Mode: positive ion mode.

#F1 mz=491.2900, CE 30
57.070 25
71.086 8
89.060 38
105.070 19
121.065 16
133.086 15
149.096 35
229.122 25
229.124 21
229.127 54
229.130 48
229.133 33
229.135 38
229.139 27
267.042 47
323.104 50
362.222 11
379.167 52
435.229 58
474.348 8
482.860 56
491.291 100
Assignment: Low-mass fragments fit 149.096 C10H13O+, 133.086 C6H13O3+, 121.065 C8H9O+, 105.070 C8H9+, 89.060 C4H9O2+, 71.086 C5H11+, 57.070 C4H9+. Formula: undetermined. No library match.

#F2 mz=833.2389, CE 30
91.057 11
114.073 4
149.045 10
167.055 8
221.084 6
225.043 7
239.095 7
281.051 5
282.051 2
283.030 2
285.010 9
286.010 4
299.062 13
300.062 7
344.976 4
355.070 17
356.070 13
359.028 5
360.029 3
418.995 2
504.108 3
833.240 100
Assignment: Low-mass fragments fit 149.045 C5H9O5+. Formula: undetermined. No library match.

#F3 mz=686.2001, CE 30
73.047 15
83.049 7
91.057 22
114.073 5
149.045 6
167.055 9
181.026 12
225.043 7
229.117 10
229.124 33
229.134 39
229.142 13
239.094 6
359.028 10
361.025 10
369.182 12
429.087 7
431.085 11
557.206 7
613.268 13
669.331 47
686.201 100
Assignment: Low-mass fragments fit 149.045 C5H9O5+, 83.049 C5H7O+. Formula: undetermined. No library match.

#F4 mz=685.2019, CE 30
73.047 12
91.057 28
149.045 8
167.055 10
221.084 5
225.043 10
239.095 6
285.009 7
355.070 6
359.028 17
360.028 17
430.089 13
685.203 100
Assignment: Likely siloxane background ion.

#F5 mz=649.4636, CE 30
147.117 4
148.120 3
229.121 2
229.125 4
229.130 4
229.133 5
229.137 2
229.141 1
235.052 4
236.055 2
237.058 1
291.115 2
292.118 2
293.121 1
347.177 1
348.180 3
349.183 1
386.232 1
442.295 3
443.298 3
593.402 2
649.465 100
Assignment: Ion formula probably C42H64O3P+. The selected precursor is its M+2 isotope peak.

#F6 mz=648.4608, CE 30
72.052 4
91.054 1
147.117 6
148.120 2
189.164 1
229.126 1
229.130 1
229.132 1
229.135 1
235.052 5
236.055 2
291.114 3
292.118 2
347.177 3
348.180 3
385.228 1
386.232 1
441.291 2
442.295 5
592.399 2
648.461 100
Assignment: Ion formula C42H64O3P+; adduct and structure open. The selected precursor is its M+1 isotope peak.

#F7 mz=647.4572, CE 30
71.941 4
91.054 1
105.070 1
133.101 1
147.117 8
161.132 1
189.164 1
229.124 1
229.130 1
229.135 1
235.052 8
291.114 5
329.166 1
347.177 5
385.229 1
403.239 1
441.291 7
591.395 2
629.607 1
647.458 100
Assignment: [M+H]+ of C42H63O3P; best candidate, uncertain: Irgafos 168, CC(C)(C)c1ccc(OP(Oc2ccc(C(C)(C)C)cc2C(C)(C)C)Oc2ccc(C(C)(C)C)cc2C(C)(C)C)c(C(C)(C)C)c1. Likely class: Benzene and substituted derivatives.
Fragment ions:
647.458 = C42H64O3P+ (precursor)
591.395 = C38H56O3P+ (loss of C4H8)
403.239 = C24H36O3P+
347.177 = C20H28O3P+
291.114 = C16H20O3P+
235.052 = C12H12O3P+
189.164 = C14H21+
161.132 = C12H17+
147.117 = C11H15+
133.101 = C10H13+
105.070 = C8H9+
91.054 = C7H7+
Candidates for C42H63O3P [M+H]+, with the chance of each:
Irgafos 168, CC(C)(C)c1ccc(OP(Oc2ccc(C(C)(C)C)cc2C(C)(C)C)Oc2ccc(C(C)(C)C)cc2C(C)(C)C)c(C(C)(C)C)c1, p=0.59
tris(3,5-ditert-butylphenyl) phosphite, CC(C)(C)c1cc(OP(Oc2cc(C(C)(C)C)cc(C(C)(C)C)c2)Oc2cc(C(C)(C)C)cc(C(C)(C)C)c2)cc(C(C)(C)C)c1, p=0.03
tris(2,5-ditert-butylphenyl) phosphite, CC(C)(C)c1ccc(C(C)(C)C)c(OP(Oc2cc(C(C)(C)C)ccc2C(C)(C)C)Oc2cc(C(C)(C)C)ccc2C(C)(C)C)c1, p=0.03
something else, p=0.35

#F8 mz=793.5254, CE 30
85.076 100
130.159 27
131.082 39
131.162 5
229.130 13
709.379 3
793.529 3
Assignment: Low-mass fragments fit 131.082 C5H11N2O2+, 130.159 C8H20N+, 85.076 C4H9N2+. Formula: undetermined. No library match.

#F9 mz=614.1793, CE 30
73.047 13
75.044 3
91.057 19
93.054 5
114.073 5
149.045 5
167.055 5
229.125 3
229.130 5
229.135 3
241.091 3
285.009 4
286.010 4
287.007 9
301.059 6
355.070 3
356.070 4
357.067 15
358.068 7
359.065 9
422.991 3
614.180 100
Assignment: Low-mass fragments fit 149.045 C5H9O5+, 93.054 C3H9O3+, 75.044 C3H7O2+. Formula: undetermined. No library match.

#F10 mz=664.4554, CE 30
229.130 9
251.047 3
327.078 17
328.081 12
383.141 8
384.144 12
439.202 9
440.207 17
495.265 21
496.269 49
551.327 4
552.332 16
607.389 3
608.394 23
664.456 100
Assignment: Ion formula C42H64O4P+; adduct and structure open. The selected precursor is its M+1 isotope peak.

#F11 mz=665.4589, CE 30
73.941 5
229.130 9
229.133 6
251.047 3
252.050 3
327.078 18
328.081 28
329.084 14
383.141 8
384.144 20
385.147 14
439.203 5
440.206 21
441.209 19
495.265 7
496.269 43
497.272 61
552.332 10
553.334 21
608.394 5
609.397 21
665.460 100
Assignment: Ion formula probably C42H64O4P+. The selected precursor is its M+2 isotope peak.

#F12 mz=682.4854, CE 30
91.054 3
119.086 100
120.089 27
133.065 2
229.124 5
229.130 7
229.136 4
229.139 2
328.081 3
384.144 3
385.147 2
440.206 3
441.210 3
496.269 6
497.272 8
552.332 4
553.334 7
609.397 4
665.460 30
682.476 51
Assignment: [M+NH4]+ of C42H63O4P; best candidate, uncertain: Tris(2,4-di-tert-butylphenyl)phosphate, CC(C)(C)c1ccc(OP(=O)(Oc2ccc(C(C)(C)C)cc2C(C)(C)C)Oc2ccc(C(C)(C)C)cc2C(C)(C)C)c(C(C)(C)C)c1. The selected precursor is its M+2 isotope peak.

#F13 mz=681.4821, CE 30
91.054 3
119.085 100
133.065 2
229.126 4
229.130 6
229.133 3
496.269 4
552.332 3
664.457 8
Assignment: [M+NH4]+ of C42H63O4P, probably Tris(2,4-di-tert-butylphenyl)phosphate, CC(C)(C)c1ccc(OP(=O)(Oc2ccc(C(C)(C)C)cc2C(C)(C)C)Oc2ccc(C(C)(C)C)cc2C(C)(C)C)c(C(C)(C)C)c1. Likely class: Organic phosphoric acids and derivatives. The selected precursor is its M+1 isotope peak.

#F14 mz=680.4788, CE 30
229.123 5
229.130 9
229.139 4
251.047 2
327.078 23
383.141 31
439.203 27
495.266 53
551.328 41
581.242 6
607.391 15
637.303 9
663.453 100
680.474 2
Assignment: [M+NH4]+ of C42H63O4P, probably Tris(2,4-di-tert-butylphenyl)phosphate, CC(C)(C)c1ccc(OP(=O)(Oc2ccc(C(C)(C)C)cc2C(C)(C)C)Oc2ccc(C(C)(C)C)cc2C(C)(C)C)c(C(C)(C)C)c1. Likely class: Organic phosphoric acids and derivatives.
Fragment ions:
680.474 = C42H67NO4P+ (precursor)
663.453 = C42H64O4P+ (loss of NH3)
607.391 = C38H56O4P+ (loss of C4H11N)
551.328 = C34H48O4P+
495.266 = C30H40O4P+
439.203 = C26H32O4P+
383.141 = C22H24O4P+
327.078 = C18H16O4P+
Candidates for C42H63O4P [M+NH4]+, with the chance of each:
Tris(2,4-di-tert-butylphenyl)phosphate, CC(C)(C)c1ccc(OP(=O)(Oc2ccc(C(C)(C)C)cc2C(C)(C)C)Oc2ccc(C(C)(C)C)cc2C(C)(C)C)c(C(C)(C)C)c1, p=0.81
something else, p=0.19

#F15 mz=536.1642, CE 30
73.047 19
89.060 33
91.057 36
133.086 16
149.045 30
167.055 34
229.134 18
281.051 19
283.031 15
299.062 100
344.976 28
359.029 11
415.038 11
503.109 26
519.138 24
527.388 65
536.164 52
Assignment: Neutral losses: NH3 to 519.138. Low-mass fragments fit 149.045 C5H9O5+, 133.086 C6H13O3+, 89.060 C4H9O2+. Formula: undetermined. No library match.

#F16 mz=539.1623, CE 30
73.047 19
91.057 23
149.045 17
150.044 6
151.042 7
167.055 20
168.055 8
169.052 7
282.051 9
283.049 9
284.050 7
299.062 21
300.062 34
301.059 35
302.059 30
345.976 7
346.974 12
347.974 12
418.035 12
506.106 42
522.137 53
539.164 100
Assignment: Neutral losses: NH3 to 522.137. Formula: undetermined. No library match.

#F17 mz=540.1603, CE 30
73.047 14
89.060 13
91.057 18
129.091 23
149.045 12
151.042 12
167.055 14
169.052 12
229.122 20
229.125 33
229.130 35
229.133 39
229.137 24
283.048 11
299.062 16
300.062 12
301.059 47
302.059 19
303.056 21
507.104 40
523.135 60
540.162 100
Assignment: Low-mass fragments fit 129.091 C7H13O2+, 89.060 C4H9O2+. Formula: undetermined. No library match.

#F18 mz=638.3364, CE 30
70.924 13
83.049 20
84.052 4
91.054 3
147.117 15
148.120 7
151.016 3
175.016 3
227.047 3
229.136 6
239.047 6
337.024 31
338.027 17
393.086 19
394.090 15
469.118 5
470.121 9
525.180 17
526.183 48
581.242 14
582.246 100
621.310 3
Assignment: Ion formula C33H54NO7P2+; adduct and structure open. Another ion of the same compound would help confirm this.

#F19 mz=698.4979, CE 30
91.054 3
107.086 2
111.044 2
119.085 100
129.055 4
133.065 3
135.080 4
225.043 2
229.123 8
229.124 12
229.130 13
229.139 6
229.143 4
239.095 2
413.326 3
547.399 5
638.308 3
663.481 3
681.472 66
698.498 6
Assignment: Ion formula probably C42H68NO7+.
Fragment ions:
698.498 = C42H68NO7+ (precursor)
681.472 = C42H65O7+ (loss of NH3)
547.399 = C33H55O6+
119.085 = C9H11+
Candidates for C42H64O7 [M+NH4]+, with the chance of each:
CCCCCCCCCCCCCCCCCC(=O)OCC(O)C1OC(c2ccc(C)c(C)c2)OC2COC(c3ccc(C)c(C)c3)OC21, p=0.33
something else, p=0.67

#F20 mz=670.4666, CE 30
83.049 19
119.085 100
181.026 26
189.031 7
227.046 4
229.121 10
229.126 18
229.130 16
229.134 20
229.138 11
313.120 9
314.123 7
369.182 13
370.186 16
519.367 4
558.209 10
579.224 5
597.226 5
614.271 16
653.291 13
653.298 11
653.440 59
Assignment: Ion formula probably C40H64NO7+.
Fragment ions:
653.440 = C40H61O7+ (loss of NH3)
519.367 = C31H51O6+
370.186 = C18H28NO7+
314.123 = C14H20NO7+
119.085 = C9H11+
83.049 = C5H7O+

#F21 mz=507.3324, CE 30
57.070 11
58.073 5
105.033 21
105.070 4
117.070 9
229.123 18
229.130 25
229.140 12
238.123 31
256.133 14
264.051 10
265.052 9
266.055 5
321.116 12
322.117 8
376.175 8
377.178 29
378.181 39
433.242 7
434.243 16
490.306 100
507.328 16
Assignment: Ion formula probably C30H43N4O3+.
Fragment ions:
507.328 = C30H43N4O3+ (precursor)
490.306 = C30H40N3O3+ (loss of NH3)
434.243 = C26H32N3O3+ (loss of C4H11N)
378.181 = C22H24N3O3+
266.055 = C14H8N3O3+
256.133 = C16H18NO2+
238.123 = C16H16NO+
117.070 = C9H9+
105.070 = C8H9+
105.033 = C7H5O+
57.070 = C4H9+

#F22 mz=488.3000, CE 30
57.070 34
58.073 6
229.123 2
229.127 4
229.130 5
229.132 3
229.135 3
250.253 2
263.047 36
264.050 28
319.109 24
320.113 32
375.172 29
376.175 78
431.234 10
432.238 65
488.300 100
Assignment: Ion formula C29H44O4P+; adduct and structure open. The selected precursor is its M+1 isotope peak.
